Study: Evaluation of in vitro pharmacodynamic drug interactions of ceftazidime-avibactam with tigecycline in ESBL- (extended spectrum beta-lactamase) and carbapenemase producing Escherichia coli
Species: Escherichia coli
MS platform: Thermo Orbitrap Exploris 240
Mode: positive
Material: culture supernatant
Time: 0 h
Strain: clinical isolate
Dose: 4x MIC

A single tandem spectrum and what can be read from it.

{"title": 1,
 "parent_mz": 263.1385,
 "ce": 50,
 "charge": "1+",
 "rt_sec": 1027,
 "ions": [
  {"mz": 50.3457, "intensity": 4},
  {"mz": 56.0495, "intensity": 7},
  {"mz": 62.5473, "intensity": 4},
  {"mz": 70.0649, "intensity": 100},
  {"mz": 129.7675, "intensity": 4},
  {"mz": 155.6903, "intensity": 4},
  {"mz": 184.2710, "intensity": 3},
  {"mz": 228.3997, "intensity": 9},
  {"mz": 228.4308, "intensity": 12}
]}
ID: Ion formula probably C14H19N2O3+.
Peak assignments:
  56.0495 = C3H6N+
  70.0649 = C4H8N+
